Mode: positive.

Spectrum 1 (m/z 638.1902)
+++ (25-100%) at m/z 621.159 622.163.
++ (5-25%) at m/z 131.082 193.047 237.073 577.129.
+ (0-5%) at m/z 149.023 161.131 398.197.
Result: Losses from the precursor: NH3 to 621.159. Ranked ion formulas (unconfirmed): C30H33NNaO13+ 0.13. Observed at 159 s.

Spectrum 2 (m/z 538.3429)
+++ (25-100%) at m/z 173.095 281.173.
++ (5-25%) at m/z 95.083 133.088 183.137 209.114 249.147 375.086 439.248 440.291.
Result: Ion C29H48NO8+, likely [M+NH4]+ of C29H44O8; structure open. Class: Benzene and substituted derivatives. A better scan would help confirm this. Observed at 165 s.
Ranked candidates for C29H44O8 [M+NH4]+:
COCC(C)OCC(O)COc1ccc(C(C)(C)c2ccc(OCC(O)COC(C)COC)cc2)cc1 (in silico), p=16%
other, p=84%
Fragment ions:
m/z 439.248 C27H35O5+ loss of C2H13NO3
m/z 281.173 C16H25O4+
m/z 249.147 C15H21O3+
m/z 183.137 C11H19O2+
m/z 173.095 C12H13O+

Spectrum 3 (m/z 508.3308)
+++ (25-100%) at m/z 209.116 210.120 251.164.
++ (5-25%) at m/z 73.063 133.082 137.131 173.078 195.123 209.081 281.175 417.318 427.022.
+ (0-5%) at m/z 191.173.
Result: Ion formula probably C28H46NO7+. Observed at 171 s.
Fragment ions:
m/z 281.175 C16H25O4+
m/z 251.164 C15H23O3+
m/z 209.116 C12H17O3+
m/z 209.081 C11H13O4+
m/z 195.123 C8H19O5+
m/z 137.131 C10H17+

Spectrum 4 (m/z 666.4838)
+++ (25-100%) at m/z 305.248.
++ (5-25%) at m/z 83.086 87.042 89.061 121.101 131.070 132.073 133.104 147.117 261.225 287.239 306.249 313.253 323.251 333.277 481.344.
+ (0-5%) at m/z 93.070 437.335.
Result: Fragments with one fitting formula: 147.117 C11H15+, 121.101 C9H13+, 83.086 C6H11+. Observed at 177 s.

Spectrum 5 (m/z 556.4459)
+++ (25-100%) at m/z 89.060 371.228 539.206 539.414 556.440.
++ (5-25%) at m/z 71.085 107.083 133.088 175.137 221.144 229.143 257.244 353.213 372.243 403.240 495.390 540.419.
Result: Ion formula probably C28H62NO9+. Class: Organooxygen compounds. Observed at 183 s.
Fragment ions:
m/z 556.440 precursor
m/z 539.414 C28H59O9+ loss of NH3
m/z 495.390 C26H55O8+ loss of C2H7NO
m/z 371.228 C16H35O9+
m/z 229.143 C12H21O4+
m/z 89.060 C4H9O2+
m/z 71.085 C5H11+

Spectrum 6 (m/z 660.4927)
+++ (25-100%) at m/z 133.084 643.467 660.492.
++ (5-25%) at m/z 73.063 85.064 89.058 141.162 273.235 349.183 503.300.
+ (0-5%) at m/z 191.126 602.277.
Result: Ion formula probably C32H70NO12+. A better scan would help confirm this. Observed at 187 s.

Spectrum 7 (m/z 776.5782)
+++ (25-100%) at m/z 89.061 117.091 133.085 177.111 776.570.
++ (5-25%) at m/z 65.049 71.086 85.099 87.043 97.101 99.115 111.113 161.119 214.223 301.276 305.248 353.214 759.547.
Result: Ion C38H82NO14+, likely [M+NH4]+ of C38H78O14; structure open. Class: Organooxygen compounds. Observed at 191 s.
Ranked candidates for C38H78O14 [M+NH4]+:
CCCCCCCCCCCCOCCOCCOCCOCCOCCOCCOCCOCCOCCOCCOCCOCCOCCO, p=30%
other, p=70%
Fragment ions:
m/z 776.570 precursor
m/z 759.547 C38H79O14+ loss of NH3
m/z 305.248 C20H33O2+
m/z 301.276 C21H35N+•
m/z 177.111 C8H17O4+
m/z 133.085 C6H13O3+
m/z 117.091 C6H13O2+
m/z 97.101 C7H13+
m/z 87.043 C4H7O2+
m/z 71.086 C5H11+

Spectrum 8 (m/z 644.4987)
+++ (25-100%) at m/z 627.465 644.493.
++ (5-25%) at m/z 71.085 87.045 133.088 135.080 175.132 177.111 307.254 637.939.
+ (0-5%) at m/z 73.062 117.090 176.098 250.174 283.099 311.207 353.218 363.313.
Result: Tentatively CCCCCCCCCCCCOCCOCCOCCOCCOCCOCCOCCOCCOCCOCCO or a related isomer (C32H66O11, [M+NH4]+). Observed at 193 s.
Ranked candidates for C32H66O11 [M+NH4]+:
CCCCCCCCCCCCOCCOCCOCCOCCOCCOCCOCCOCCOCCOCCO, p=66%
other, p=34%
Fragment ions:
m/z 644.493 precursor
m/z 627.465 C32H67O11+ loss of NH3
m/z 353.218 C16H33O8+
m/z 311.207 C14H31O7+
m/z 177.111 C8H17O4+
m/z 175.132 C9H19O3+
m/z 135.080 C9H11O+
m/z 87.045 C4H7O2+
m/z 71.085 C5H11+

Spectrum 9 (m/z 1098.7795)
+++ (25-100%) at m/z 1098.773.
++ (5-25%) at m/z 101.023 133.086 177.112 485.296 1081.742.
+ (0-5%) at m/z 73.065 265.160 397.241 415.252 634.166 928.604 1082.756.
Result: Losses from the precursor: NH3 to 1081.742. Fragments with one fitting formula: 133.086 C6H13O3+, 101.023 C4H5O3+, 73.065 C4H9O+. Observed at 194 s.

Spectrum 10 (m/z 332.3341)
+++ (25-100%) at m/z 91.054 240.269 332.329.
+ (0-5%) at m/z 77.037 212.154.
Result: Tentatively Benzyl-dimethyl-tetradecylammonium, CCCCCCCCCCCCCC[N+](C)(C)Cc1ccccc1 or a related isomer (C23H42N, [M]+). Class: Benzene and substituted derivatives. Observed at 196 s.
Ranked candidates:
Benzyl-dimethyl-tetradecylammonium, CCCCCCCCCCCCCC[N+](C)(C)Cc1ccccc1 as [M]+, p=60%
Piptamine(antibiotic), CCCCCCCCCCCCCCCN(C)Cc1ccccc1 as [M+H]+, p=5%
N-benzyl-14-methylpentadecan-1-amine, CC(C)CCCCCCCCCCCCCNCc1ccccc1 as [M+H]+, p=4%
other, p=31%
Fragment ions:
m/z 332.329 precursor
m/z 240.269 C16H34N+ loss of C7H8
m/z 91.054 C7H7+

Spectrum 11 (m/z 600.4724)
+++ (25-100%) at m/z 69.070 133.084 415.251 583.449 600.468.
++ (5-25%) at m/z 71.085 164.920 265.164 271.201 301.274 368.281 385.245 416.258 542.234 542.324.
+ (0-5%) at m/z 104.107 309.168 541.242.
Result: Composition C30H66NO10+; not identified further. Observed at 202 s.

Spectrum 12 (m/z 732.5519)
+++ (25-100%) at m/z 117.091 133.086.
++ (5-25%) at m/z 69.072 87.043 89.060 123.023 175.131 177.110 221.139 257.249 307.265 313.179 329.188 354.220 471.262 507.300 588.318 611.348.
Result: Tentatively CCCCCCCCCCCCOCCOCCOCCOCCOCCOCCOCCOCCOCCOCCOCCOCCO or a related isomer (C36H74O13, [M+NH4]+). Observed at 202 s.
Ranked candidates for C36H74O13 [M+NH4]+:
CCCCCCCCCCCCOCCOCCOCCOCCOCCOCCOCCOCCOCCOCCOCCOCCO, p=56%
other, p=44%
Fragment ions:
m/z 329.188 C24H25O+
m/z 313.179 C20H25O3+
m/z 221.139 C10H21O5+
m/z 133.086 C6H13O3+
m/z 117.091 C6H13O2+
m/z 89.060 C4H9O2+
m/z 87.043 C4H7O2+

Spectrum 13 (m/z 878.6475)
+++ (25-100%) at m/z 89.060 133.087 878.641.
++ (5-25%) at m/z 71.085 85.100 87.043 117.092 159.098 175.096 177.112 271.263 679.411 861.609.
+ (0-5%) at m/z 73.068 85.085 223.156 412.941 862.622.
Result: Ion formula probably C43H92NO16+. Observed at 205 s.
Ranked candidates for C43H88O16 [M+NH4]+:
CCCCCCCCCCCCCOCCOCCOCCOCCOCCOCCOCCOCCOCCOCCOCCOCCOCCOCCOCCO, p=36%
other, p=64%
Fragment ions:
m/z 878.641 precursor
m/z 861.609 C43H89O16+ loss of NH3
m/z 679.411 C30H63O16+
m/z 271.263 C17H35O2+
m/z 177.112 C8H17O4+
m/z 175.096 C8H15O4+
m/z 89.060 C4H9O2+
m/z 87.043 C4H7O2+
m/z 85.100 C6H13+
m/z 71.085 C5H11+

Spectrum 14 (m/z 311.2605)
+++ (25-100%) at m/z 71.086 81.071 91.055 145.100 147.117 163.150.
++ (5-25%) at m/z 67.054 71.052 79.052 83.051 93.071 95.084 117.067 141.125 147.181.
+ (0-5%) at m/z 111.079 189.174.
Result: Ion formula probably C19H35O3+. Observed at 216 s.
Fragment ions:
m/z 147.117 C11H15+
m/z 145.100 C11H13+
m/z 91.055 C7H7+
m/z 81.071 C6H9+
m/z 71.086 C5H11+
m/z 67.054 C5H7+

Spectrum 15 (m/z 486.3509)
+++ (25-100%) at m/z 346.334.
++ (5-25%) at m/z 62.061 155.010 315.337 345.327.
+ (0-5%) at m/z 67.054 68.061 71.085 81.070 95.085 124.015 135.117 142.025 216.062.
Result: Losses from the precursor: C2H8NO4P to 345.327. Fragments with one fitting formula: 62.061 C2H8NO+. Observed at 225 s.

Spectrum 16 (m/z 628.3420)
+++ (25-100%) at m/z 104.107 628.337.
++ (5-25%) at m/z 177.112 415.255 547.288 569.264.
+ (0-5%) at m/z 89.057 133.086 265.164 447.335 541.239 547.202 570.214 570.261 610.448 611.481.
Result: Losses from the precursor: C3H9N to 569.264. Fragments with one fitting formula: 104.107 C5H14NO+. Observed at 227 s.

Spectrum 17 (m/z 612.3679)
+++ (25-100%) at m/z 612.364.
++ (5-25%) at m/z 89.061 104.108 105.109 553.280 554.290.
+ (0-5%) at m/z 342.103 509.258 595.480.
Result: Composition C30H56NNaO8P+; not identified further. Another ion of the same compound would help confirm this. Observed at 228 s.

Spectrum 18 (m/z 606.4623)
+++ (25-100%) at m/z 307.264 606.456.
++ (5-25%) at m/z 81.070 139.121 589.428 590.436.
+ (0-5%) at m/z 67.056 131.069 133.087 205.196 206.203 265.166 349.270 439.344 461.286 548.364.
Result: Ion formula probably C30H65NNaO9+. Another ion of the same compound would help confirm this. Observed at 230 s.
Fragment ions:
m/z 606.456 precursor
m/z 589.428 C30H62NaO9+ loss of NH3
m/z 307.264 C20H35O2+
m/z 265.166 C12H25O6+
m/z 81.070 C6H9+

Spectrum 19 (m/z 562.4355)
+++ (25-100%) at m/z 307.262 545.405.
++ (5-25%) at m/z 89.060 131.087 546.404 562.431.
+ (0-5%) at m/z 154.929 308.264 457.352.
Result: Tentatively CCCCCC=CCC=CCCCCCCCC(=O)OCCOCCOCCOCCOCCOCCO or a related isomer (C30H56O8, [M+NH4]+). Class: Fatty Acyls. Observed at 232 s.
Ranked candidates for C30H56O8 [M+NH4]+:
CCCCCC=CCC=CCCCCCCCC(=O)OCCOCCOCCOCCOCCOCCO, p=63%
other, p=37%
Fragment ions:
m/z 562.431 precursor
m/z 545.405 C30H57O8+ loss of NH3
m/z 307.262 C20H35O2+

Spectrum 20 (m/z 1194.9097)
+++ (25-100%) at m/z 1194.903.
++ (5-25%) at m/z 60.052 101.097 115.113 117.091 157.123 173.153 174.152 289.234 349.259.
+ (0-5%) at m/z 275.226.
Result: Fragments with one fitting formula: 157.123 C9H17O2+, 101.097 C6H13O+. Observed at 237 s.

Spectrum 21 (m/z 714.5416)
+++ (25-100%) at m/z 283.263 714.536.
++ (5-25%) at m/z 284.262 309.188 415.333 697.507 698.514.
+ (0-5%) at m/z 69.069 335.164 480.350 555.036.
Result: Tentatively CCCCCCCCCCCCCCCC(=O)OCCOCCOCCOCCOCCOCCOCCOCCOCCOCCO or a related isomer (C36H72O12, [M+NH4]+). Class: Fatty Acyls. A better scan would help confirm this. Observed at 241 s.
Ranked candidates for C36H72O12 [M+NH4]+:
CCCCCCCCCCCCCCCC(=O)OCCOCCOCCOCCOCCOCCOCCOCCOCCOCCO, p=66%
other, p=34%
Fragment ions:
m/z 714.536 precursor
m/z 697.507 C36H73O12+ loss of NH3
m/z 283.263 C18H35O2+
m/z 69.069 C5H9+

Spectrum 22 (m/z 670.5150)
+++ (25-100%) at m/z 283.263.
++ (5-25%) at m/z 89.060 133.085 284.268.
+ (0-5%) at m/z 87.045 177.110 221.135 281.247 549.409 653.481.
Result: [M+NH4]+ of C34H68O11; probably CCCCCCCCCCCCCCCC(=O)OCCOCCOCCOCCOCCOCCOCCOCCOCCO or a near isomer. Observed at 242 s.
Ranked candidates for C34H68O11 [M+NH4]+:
CCCCCCCCCCCCCCCC(=O)OCCOCCOCCOCCOCCOCCOCCOCCOCCO, p=70%
other, p=30%
Fragment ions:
m/z 653.481 C34H69O11+ loss of NH3
m/z 283.263 C18H35O2+
m/z 133.085 C6H13O3+
m/z 89.060 C4H9O2+

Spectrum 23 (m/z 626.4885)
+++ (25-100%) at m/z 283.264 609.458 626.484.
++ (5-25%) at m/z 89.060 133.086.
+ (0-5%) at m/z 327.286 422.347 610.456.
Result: [M+NH4]+ of C32H64O10; probably CCCCCCCCCCCCCCCC(=O)OCCOCCOCCOCCOCCOCCOCCOCCO or a near isomer. Class: Fatty Acyls. Observed at 246 s.
Ranked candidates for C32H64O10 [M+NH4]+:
CCCCCCCCCCCCCCCC(=O)OCCOCCOCCOCCOCCOCCOCCOCCO, p=76%
other, p=24%
Fragment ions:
m/z 626.484 precursor
m/z 609.458 C32H65O10+ loss of NH3
m/z 283.264 C18H35O2+
m/z 133.086 C6H13O3+
m/z 89.060 C4H9O2+

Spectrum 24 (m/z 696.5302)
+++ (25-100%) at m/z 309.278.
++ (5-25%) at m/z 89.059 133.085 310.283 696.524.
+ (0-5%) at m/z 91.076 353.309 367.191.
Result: Tentatively CCCCCCCCC=CCCCCCCCC(=O)OCCOCCOCCOCCOCCOCCOCCOCCOCCO or a related isomer (C36H70O11, [M+NH4]+). Observed at 246 s.
Ranked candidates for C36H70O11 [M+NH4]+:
CCCCCCCCC=CCCCCCCCC(=O)OCCOCCOCCOCCOCCOCCOCCOCCOCCO, p=63%
other, p=37%
Fragment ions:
m/z 696.524 precursor
m/z 309.278 C20H37O2+
m/z 89.059 C4H9O2+

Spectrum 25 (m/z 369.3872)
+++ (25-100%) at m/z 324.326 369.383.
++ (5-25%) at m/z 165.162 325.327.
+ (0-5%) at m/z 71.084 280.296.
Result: Ion C23H49N2O+, likely [M+H]+ of C23H48N2O; structure open. A better scan would help confirm this. Observed at 247 s.
Ranked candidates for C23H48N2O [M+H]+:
Stearamidopropyl dimethylamine, CCCCCCCCCCCCCCCCCC(=O)NCCCN(C)C, p=42%
N-[3-(dimethylamino)propyl]-16-methylheptadecanamide, CC(C)CCCCCCCCCCCCCCC(=O)NCCCN(C)C, p=21%
N-[1-(dimethylamino)propan-2-yl]octadecanamide, CCCCCCCCCCCCCCCCCC(=O)NC(C)CN(C)C, p=7%
other, p=30%
Fragment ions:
m/z 369.383 precursor
m/z 324.326 C21H42NO+ loss of C2H7N

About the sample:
Instrument: 6560 Q-TOF LC/MS
Study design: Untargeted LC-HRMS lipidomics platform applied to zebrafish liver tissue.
Run type: pooled QC
Study: Lipidomics of zebrafish liver tissues
